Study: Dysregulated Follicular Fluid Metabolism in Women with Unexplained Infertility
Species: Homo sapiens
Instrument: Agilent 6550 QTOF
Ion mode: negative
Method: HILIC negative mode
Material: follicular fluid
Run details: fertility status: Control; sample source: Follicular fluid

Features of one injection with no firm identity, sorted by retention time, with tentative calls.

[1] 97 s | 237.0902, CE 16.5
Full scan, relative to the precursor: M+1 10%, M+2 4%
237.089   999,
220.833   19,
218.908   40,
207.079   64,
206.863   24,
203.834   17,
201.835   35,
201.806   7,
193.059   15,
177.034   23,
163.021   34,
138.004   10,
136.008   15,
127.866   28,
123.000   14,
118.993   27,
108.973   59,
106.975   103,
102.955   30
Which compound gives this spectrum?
Tentative composition C8H17N2O4S-. A better scan would help confirm this.

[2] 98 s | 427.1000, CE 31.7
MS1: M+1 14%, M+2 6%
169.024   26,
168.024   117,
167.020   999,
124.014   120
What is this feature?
Formula candidates: C16H20N4O8P- 0.37.

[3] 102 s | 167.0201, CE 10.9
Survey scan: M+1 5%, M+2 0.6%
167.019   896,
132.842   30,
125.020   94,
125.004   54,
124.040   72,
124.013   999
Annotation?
Ion formula C5H3N4O3-; adduct and structure open. A better scan would help confirm this. Much of the strong signal is not assigned to this ion.

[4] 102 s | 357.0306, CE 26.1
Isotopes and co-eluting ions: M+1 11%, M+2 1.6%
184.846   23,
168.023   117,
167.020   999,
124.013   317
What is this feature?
Tentative composition C10H6N8NaO6-. This ion alone may not settle the call.
Peak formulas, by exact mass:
  m/z 167.020 C5H3N4O3-

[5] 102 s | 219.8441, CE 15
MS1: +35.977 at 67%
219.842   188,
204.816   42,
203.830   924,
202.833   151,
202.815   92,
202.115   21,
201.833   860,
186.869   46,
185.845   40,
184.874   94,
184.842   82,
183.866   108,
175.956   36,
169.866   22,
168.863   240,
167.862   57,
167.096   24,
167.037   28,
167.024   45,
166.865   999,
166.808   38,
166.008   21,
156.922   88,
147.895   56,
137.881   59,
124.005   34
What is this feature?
Reads as inorganic or metal-containing ion.

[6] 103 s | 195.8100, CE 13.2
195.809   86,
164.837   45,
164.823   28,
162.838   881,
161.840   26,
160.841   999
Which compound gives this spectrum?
Reads as inorganic or metal-containing ion.

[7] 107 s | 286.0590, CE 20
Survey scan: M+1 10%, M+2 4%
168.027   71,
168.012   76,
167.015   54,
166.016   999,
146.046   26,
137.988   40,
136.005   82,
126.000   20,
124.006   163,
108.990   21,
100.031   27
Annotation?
Losses from the precursor: C6H10O5 to 124.006.

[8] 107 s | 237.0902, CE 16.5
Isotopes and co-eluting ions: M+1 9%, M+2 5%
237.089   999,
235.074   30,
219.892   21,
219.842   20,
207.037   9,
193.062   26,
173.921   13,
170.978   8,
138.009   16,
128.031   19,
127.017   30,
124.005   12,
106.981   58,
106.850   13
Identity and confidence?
Formula candidates: C8H17N2O4S- 0.27.

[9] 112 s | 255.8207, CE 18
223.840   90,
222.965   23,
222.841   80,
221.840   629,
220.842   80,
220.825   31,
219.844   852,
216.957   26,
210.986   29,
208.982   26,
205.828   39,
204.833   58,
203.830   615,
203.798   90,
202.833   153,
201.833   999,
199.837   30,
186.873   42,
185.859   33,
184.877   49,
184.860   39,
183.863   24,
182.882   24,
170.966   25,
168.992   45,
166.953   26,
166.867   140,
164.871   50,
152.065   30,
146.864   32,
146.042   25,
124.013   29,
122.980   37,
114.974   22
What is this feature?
Reads as inorganic or metal-containing ion.

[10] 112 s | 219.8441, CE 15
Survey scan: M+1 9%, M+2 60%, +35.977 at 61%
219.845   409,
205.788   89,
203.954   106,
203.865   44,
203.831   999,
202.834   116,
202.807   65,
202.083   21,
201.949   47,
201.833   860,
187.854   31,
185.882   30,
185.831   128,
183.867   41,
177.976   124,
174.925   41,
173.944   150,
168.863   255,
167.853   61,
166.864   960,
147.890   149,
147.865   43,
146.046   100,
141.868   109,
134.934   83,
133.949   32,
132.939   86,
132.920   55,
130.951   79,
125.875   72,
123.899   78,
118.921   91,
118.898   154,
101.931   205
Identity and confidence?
Reads as inorganic or metal-containing ion.

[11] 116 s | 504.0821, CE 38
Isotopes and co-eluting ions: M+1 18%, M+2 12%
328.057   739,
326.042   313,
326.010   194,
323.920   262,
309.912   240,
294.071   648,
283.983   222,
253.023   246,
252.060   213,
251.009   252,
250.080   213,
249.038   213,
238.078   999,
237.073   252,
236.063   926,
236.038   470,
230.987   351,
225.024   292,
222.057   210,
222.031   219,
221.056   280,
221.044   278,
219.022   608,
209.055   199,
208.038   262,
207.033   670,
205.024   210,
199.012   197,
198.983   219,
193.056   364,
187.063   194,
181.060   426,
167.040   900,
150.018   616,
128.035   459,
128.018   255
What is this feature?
Not annotated.

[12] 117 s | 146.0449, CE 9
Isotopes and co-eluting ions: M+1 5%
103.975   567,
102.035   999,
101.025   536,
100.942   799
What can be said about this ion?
Ion C5H8NO4-, likely [M-H]- of C5H9NO4; structure open. Much of the strong signal is not assigned to this ion.

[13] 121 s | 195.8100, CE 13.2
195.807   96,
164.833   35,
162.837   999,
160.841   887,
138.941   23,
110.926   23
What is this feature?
Reads as inorganic or metal-containing ion.

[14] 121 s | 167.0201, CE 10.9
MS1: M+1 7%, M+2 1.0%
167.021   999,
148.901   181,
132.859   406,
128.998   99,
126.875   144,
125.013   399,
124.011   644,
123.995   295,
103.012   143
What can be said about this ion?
Tentative composition C5H3N4O3-. Much of the strong signal is not assigned to this ion.

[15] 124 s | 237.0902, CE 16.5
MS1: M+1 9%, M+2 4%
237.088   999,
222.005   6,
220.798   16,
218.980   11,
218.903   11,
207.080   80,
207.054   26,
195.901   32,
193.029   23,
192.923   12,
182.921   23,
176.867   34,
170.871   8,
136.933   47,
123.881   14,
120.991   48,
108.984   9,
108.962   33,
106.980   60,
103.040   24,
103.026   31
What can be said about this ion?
Losses from the precursor: CH2O to 207.080. Formula candidates: C8H17N2O4S- 0.09.

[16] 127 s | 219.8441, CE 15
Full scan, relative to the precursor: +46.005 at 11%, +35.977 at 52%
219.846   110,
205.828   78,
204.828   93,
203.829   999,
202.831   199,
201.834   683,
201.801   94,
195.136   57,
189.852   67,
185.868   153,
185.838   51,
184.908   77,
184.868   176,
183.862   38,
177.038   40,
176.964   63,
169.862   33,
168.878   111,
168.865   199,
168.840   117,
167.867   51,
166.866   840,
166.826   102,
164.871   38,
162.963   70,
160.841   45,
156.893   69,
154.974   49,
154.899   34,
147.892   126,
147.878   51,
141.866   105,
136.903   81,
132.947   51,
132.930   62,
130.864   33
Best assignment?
Reads as inorganic or metal-containing ion.
